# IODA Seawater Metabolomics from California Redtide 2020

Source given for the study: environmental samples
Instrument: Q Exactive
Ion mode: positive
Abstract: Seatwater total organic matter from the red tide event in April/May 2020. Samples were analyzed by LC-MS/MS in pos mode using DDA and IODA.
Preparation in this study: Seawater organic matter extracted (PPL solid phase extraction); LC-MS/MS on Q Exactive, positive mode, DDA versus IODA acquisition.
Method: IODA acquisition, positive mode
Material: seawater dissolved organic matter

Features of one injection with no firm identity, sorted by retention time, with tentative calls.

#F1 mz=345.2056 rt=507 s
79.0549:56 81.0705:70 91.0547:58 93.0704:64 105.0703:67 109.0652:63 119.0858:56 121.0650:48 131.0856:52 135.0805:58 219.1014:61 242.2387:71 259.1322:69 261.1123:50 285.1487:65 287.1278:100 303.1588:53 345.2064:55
Losses from the precursor: C3H6 to 303.1588. C21H29O4+; most likely C21H28O4 as [M+H]+. No structure assigned. Estimated probability 0.78.

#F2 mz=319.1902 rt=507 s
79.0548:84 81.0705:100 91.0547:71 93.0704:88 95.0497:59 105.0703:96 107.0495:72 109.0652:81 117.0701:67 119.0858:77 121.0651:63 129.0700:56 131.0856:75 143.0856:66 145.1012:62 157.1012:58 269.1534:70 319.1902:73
Tentatively the lipid FA 18:6;O2 methyl ester (C19H26O4, [M+H]+). Estimated probability 0.51.

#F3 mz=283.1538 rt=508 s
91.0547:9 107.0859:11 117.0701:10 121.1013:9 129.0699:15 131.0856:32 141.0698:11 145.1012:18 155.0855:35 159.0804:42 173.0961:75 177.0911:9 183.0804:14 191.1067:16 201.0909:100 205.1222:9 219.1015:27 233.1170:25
C15H23O5+; most likely C15H22O5 as [M+H]+. No structure assigned. Estimated probability 0.89.

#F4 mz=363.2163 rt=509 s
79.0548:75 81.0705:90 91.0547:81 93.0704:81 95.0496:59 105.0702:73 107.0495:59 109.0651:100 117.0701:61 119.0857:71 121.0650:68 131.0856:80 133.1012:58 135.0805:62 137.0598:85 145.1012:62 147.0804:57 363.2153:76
C21H31O5+; most likely C21H30O5 as [M+H]+. No structure assigned. Estimated probability 0.75.

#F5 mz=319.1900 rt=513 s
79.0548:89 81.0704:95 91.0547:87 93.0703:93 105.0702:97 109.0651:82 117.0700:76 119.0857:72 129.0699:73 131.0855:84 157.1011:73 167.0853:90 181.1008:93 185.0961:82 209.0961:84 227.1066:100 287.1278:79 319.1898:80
Fragments: 105.0702 C8H9+, 81.0704 C6H9+. Composition C19H27O4+; not identified further. Estimated probability 1.00.

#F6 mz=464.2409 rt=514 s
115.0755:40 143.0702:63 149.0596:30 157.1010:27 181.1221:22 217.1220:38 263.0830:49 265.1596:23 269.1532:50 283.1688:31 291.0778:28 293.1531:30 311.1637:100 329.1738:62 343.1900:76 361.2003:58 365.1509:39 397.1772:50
Ion formula probably C23H39KNO6+. This ion alone may not settle the call. Estimated probability 0.64.

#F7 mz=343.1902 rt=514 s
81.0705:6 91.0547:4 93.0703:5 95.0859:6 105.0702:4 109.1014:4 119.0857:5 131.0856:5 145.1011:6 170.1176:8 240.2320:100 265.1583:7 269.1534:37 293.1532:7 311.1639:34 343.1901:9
Losses from the precursor: CH4O to 311.1639. Ion formula probably C21H27O4+. Much of the strong signal is not assigned to this ion.

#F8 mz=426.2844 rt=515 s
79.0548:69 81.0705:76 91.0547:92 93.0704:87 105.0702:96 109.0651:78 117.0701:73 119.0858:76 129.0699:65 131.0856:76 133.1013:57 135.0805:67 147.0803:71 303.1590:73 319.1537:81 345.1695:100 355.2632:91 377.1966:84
C23H40NO6+; most likely C23H36O6 as [M+NH4]+. No structure assigned. Estimated probability 0.84.
Candidates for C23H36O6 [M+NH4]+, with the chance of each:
  CCC=CCC=CCC(O)C1CC(O)C(C=CC(O)CC=CCCC(=O)OC)O1 0.19
  CCC=CCC(O)C=CC(C(O)CO)C(CC=CCC=CCCC(=O)O)C(C)=O 0.03
  none of these 0.78

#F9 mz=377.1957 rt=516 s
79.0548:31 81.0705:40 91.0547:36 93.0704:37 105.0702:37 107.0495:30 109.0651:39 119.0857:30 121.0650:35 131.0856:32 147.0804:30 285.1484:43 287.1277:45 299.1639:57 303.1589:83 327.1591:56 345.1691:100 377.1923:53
Losses from the precursor: CH4O to 345.1691. Candidate ion formulas, none certain: C21H29O6+ (91% of fragment height). Top candidate: [M+H]+ of C21H28O6. Under C21H29O6+: assigned ions: 345.1691 C20H25O5+, 303.1589 C18H23O4+. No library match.

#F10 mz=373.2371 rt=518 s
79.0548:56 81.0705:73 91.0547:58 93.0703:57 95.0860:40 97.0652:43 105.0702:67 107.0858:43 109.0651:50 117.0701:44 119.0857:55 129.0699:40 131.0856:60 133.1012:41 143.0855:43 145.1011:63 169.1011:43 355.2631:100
Fragments: 145.1011 C11H13+, 131.0856 C10H11+, 105.0702 C8H9+, 81.0705 C6H9+. C23H33O4+; most likely C23H32O4 as [M+H]+. No structure assigned. Estimated probability 0.86.
Candidates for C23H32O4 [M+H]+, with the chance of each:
  Prorenoate, CC12CCC(=O)C=C1C1CC1C1C2CCC2(C)C1CCC2(O)CCC(=O)O 0.23
  none of these 0.77

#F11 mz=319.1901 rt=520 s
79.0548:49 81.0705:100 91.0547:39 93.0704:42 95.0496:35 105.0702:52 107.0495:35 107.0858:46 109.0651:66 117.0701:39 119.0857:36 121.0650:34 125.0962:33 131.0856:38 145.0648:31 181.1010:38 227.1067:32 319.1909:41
C19H27O4+; most likely C19H26O4 as [M+H]+. No structure assigned. Estimated probability 0.84.

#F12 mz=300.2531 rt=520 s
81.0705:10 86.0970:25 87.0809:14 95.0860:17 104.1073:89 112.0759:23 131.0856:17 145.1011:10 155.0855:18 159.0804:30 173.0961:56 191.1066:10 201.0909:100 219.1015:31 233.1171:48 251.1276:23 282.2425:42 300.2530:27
Losses from the precursor: H2O to 282.2425. Fragments with one fitting formula: 112.0759 C6H10NO+, 104.1073 C5H14NO+, 95.0860 C7H11+, 87.0809 C5H11O+, 86.0970 C5H12N+, 81.0705 C6H9+. No confident formula. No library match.

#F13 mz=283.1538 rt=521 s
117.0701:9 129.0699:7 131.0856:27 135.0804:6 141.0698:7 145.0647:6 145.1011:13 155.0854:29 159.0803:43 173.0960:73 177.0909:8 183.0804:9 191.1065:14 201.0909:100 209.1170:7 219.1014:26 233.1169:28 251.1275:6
Fragment formulas: 233.1169 C14H17O3+, 219.1014 C13H15O3+, 201.0909 C13H13O2+, 173.0960 C12H13O+, 155.0854 C12H11+, 131.0856 C10H11+. C15H23O5+; most likely C15H22O5 as [M+H]+. No structure assigned. Estimated probability 0.89.

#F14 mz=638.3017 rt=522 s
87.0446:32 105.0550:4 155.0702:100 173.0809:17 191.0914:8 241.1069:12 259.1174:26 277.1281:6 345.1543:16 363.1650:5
Likely CC(O)CC(=O)OC(C)CC(=O)OC(C)CC(=O)OC(C)CC(=O)OC(C)CC(=O)OC(C)CC(=O)OC(C)CC(=O)O (C28H44O15, [M+NH4]+). Class: Carboxylic acids and derivatives. Estimated probability 0.75.
Candidates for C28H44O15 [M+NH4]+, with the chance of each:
  CC(O)CC(=O)OC(C)CC(=O)OC(C)CC(=O)OC(C)CC(=O)OC(C)CC(=O)OC(C)CC(=O)OC(C)CC(=O)O 0.75
  none of these 0.25

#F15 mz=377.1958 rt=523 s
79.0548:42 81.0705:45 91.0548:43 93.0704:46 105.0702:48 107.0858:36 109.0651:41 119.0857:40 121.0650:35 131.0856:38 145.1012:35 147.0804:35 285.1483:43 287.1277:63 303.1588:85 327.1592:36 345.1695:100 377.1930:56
Losses from the precursor: CH4O to 345.1695. Fragments with one fitting formula: 131.0856 C10H11+, 119.0857 C9H11+, 109.0651 C7H9O+, 105.0702 C8H9+, 93.0704 C7H9+, 91.0548 C7H7+, 81.0705 C6H9+, 79.0548 C6H7+. Candidate ion formulas, none certain: C21H29O6+ (96% of fragment height). Top candidate: [M+H]+ of C21H28O6. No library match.
